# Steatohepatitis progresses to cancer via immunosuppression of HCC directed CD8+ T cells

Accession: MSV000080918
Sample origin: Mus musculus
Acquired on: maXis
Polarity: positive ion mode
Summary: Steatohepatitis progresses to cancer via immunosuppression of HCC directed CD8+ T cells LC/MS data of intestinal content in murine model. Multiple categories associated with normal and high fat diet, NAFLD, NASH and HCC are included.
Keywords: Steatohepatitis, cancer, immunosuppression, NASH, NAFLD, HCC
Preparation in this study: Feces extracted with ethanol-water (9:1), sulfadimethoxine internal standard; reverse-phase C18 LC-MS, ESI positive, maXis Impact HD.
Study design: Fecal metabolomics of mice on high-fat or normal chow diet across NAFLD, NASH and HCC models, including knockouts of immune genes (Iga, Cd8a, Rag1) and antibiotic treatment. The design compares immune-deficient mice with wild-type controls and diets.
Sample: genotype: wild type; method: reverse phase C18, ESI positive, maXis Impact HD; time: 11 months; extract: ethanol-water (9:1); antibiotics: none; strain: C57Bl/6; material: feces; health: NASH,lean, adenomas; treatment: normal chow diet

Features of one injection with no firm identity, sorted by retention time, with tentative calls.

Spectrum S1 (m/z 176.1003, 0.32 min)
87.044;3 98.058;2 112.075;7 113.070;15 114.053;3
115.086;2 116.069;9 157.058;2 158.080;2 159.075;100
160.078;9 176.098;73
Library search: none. No formula scored well. Low-mass fragments fit 116.069 C5H10NO2+.

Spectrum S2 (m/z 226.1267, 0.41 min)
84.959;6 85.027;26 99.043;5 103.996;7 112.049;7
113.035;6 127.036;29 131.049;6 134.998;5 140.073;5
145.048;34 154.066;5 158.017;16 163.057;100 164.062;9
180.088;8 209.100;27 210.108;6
Ion formula C8H20NO6+; adduct and structure open. A better scan would help confirm this. Confidence 0.93.
Peak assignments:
- 85.027: C4H5O2+
- 99.043: C5H7O2+
- 103.996: C2H2NO4+
- 127.036: C6H7O3+ (loss of C2H13NO3)
- 145.048: C6H9O4+ (loss of C2H11NO2)
- 209.100: C8H17O6+ (loss of NH3)

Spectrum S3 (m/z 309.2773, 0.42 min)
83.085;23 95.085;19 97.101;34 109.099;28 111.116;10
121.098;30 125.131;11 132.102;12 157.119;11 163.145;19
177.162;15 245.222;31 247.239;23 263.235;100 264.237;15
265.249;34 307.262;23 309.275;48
Tentatively the lipid FA 18:2 ethyl ester (C20H36O2, [M+H]+). Confidence 0.56.
Peak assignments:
- 83.085: C6H11+
- 95.085: C7H11+
- 97.101: C7H13+
- 109.099: C8H13+
- 111.116: C8H15+
- 125.131: C9H17+
- 157.119: C9H17O2+
- 163.145: C12H19+
- 177.162: C13H21+
- 245.222: C18H29+ (loss of C2H8O2)
- 247.239: C18H31+ (loss of C2H6O2)
- 263.235: C18H31O+ (loss of C2H6O)
- 265.249: C18H33O+ (loss of C2H4O)
- 309.275: C20H37O2+ (precursor)

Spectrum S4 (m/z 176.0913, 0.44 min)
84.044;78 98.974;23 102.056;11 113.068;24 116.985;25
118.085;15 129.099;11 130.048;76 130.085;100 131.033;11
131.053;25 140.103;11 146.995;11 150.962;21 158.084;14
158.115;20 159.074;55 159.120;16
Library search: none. No formula scored well. Losses from the precursor: C2H7N to 131.033, CH2O2 to 130.085. Low-mass fragments fit 118.085 C5H12NO2+, 84.044 C4H6NO+. Possible markers: 84.044 (glutamate or glutamine fragment).

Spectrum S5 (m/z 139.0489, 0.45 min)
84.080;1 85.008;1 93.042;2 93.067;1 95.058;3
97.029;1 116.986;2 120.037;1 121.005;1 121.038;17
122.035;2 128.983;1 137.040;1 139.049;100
Tentatively Urocanic acid, O=C(O)C=Cc1cnc[nH]1 (C6H6N2O2, [M+H]+). A better scan would help confirm this. Confidence 0.61.
Peak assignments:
- 95.058: C5H7N2+ (loss of CO2)
- 97.029: C5H5O2+ (loss of CH2N2)
- 121.038: C6H5N2O+ (loss of H2O)
- 139.049: C6H7N2O2+ (precursor)
Ranked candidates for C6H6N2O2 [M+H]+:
- 0.61 Urocanic acid, O=C(O)C=Cc1cnc[nH]1
- 0.39 not listed

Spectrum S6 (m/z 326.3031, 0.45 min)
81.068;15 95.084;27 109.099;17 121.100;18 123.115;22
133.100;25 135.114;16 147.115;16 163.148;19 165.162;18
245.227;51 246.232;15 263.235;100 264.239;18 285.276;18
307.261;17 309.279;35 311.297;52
Ion formula C20H40NO2+; adduct and structure open. Confidence 0.95.
Peak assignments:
- 81.068: C6H9+
- 95.084: C7H11+
- 109.099: C8H13+
- 121.100: C9H13+
- 123.115: C9H15+
- 133.100: C10H13+
- 147.115: C11H15+
- 163.148: C12H19+
- 165.162: C12H21+
- 245.227: C18H29+ (loss of C2H11NO2)
- 263.235: C18H31O+ (loss of C2H9NO)
- 285.276: C18H37O2+ (loss of C2H3N)

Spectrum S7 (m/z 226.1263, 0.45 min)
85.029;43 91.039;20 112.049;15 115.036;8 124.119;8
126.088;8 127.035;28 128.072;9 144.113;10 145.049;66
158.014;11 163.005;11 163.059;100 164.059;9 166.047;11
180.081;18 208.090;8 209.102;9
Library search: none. No formula scored well.

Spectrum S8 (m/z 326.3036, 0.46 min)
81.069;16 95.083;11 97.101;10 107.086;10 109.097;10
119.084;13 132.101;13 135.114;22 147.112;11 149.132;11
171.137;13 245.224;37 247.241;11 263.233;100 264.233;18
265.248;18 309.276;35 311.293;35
Ion formula C20H40NO2+; adduct and structure open. Confidence 0.95.
Peak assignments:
- 81.069: C6H9+
- 95.083: C7H11+
- 97.101: C7H13+
- 107.086: C8H11+
- 119.084: C9H11+
- 135.114: C10H15+
- 149.132: C11H17+
- 171.137: C10H19O2+
- 245.224: C18H29+ (loss of C2H11NO2)
- 247.241: C18H31+ (loss of C2H9NO2)
- 263.233: C18H31O+ (loss of C2H9NO)
- 265.248: C18H33O+ (loss of C2H7NO)
- 309.276: C20H37O2+ (loss of NH3)

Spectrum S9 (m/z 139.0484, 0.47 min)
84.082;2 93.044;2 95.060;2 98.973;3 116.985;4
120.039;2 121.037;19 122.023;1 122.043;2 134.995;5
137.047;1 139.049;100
Tentatively Urocanic acid, O=C(O)C=Cc1cnc[nH]1 (C6H6N2O2, [M+H]+). Confidence 0.64.
Peak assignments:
- 93.044: C5H5N2+ (loss of CH2O2)
- 95.060: C5H7N2+ (loss of CO2)
- 121.037: C6H5N2O+ (loss of H2O)
- 122.023: C6H4NO2+ (loss of NH3)
- 139.049: C6H7N2O2+ (precursor)
Ranked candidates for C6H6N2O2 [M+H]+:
- 0.64 Urocanic acid, O=C(O)C=Cc1cnc[nH]1
- 0.36 not listed

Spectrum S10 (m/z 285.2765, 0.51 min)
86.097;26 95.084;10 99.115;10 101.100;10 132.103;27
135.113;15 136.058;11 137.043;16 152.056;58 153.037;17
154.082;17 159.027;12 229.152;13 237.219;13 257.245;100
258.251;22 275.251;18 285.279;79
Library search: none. No formula scored well. Losses from the precursor: C2H4 to 257.245. Low-mass fragments fit 99.115 C7H15+.

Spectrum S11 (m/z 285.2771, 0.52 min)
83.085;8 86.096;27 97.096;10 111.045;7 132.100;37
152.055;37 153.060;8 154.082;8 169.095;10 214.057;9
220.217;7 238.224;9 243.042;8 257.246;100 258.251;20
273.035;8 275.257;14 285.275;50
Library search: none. No formula scored well. Losses from the precursor: C2H4 to 257.246. Low-mass fragments fit 83.085 C6H11+.

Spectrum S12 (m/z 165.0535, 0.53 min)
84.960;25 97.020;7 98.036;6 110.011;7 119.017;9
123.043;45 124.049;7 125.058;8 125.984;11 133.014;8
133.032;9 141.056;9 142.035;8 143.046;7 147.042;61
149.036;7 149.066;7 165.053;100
Tentative composition C9H9O3+. Confidence 0.84.
Peak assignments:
- 123.043: C7H7O2+ (loss of C2H2O)
- 147.042: C9H7O2+ (loss of H2O)
- 165.053: C9H9O3+ (precursor)

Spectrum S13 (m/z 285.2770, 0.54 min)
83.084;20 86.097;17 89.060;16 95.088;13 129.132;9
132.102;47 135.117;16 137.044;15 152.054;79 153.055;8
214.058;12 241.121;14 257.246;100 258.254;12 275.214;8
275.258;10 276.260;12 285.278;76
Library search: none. No formula scored well. Losses from the precursor: C2H4 to 257.246. Low-mass fragments fit 89.060 C4H9O2+, 83.084 C6H11+. Possible markers: 89.060 (polyethylene glycol unit).

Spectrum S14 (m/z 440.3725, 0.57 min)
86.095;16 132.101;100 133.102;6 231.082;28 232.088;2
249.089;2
Tentative composition C26H50NO4+. Confidence 0.78.
Peak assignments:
- 86.095: C5H12N+
- 132.101: C6H14NO2+

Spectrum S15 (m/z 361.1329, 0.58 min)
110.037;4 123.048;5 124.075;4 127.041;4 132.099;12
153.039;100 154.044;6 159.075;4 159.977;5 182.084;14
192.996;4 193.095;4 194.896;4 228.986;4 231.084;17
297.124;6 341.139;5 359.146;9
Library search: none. Formula candidates: C17H21N4O3S+ 0.10.

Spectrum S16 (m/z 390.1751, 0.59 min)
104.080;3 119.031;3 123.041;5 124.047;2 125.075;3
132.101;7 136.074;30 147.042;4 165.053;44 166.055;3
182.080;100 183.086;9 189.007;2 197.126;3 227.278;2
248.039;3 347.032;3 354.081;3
Tentative composition C17H28NO9+. Confidence 0.56.
Peak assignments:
- 123.041: C7H7O2+
- 132.101: C6H14NO2+
- 136.074: C8H10NO+
- 147.042: C9H7O2+
- 165.053: C9H9O3+
- 182.080: C9H12NO3+

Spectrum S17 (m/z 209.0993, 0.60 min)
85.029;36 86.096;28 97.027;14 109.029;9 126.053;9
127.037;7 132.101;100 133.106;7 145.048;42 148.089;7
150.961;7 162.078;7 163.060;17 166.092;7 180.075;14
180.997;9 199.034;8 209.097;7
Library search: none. No formula scored well. Low-mass fragments fit 86.096 C5H12N+. Possible markers: 86.096 (leucine or isoleucine immonium).

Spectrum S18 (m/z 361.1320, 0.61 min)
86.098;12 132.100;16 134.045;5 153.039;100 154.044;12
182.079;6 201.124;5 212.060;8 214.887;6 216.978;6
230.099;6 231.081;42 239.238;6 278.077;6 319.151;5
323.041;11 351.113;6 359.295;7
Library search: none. Formula candidates: C17H21N4O3S+ 0.27.

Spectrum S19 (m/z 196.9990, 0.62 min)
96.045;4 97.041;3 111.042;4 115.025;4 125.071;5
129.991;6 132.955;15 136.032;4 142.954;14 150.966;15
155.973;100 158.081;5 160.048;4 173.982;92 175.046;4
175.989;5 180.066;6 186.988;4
Likely inorganic or metal-containing ion. Confidence 0.80.

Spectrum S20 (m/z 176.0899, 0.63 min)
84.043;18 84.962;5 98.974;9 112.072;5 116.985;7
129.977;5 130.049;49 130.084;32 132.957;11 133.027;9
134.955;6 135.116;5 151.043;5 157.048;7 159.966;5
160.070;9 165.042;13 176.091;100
Ion C7H14NO4+, likely [M+H]+ of C7H13NO4; structure open. Likely class: Carboxylic acids and derivatives. Confidence 0.82.
Peak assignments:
- 84.043: C4H6NO+ (loss of C3H8O3)
- 130.049: C5H8NO3+ (loss of C2H6O)
- 130.084: C6H12NO2+ (loss of CH2O2)
- 176.091: C7H14NO4+ (precursor)
Ranked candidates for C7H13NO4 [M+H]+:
- 0.21 Poly(gamma-ethyl L-glutamate), CCOC(=O)CCC(N)C(=O)O
- 0.79 not listed

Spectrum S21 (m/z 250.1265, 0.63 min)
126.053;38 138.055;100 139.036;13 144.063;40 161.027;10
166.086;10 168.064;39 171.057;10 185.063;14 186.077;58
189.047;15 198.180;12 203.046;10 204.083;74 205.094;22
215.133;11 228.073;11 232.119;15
Tentatively CCOC1OC(CO)C(O)C(O)C1NC(C)=O (C10H19NO6, [M+H]+). Likely class: Organooxygen compounds. A better scan would help confirm this. Confidence 0.56.
Peak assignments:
- 126.053: C6H8NO2+
- 138.055: C7H8NO2+
- 139.036: C7H7O3+
- 144.063: C6H10NO3+
- 166.086: C9H12NO2+ (loss of CH8O4)
- 168.064: C8H10NO3+ (loss of C2H10O3)
- 204.083: C8H14NO5+ (loss of C2H6O)
Ranked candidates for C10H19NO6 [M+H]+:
- 0.56 CCOC1OC(CO)C(O)C(O)C1NC(C)=O
- 0.44 not listed

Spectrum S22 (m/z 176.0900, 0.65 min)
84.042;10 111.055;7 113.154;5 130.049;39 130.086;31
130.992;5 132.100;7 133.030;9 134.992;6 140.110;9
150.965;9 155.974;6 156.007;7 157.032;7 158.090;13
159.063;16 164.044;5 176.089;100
Ion C7H14NO4+, likely [M+H]+ of C7H13NO4; structure open.

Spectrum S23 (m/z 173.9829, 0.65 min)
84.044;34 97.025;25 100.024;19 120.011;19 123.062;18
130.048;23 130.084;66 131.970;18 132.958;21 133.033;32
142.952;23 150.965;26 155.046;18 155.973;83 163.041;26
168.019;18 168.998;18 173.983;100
Tentative composition C5H4NO4S+. A better scan would help confirm this. Some main peaks are unassigned, so the spectrum may be mixed.

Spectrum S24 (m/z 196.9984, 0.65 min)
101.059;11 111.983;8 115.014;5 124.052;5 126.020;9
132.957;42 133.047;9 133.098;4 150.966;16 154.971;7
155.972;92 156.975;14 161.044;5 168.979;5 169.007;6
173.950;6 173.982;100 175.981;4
Likely inorganic or metal-containing ion. Confidence 0.80.

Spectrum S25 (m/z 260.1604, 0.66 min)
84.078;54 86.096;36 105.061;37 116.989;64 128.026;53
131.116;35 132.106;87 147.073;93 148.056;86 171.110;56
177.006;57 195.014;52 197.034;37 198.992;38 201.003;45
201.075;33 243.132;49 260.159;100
Tentative composition C11H22N3O4+. A better scan would help confirm this. Some main peaks are unassigned, so the spectrum may be mixed.
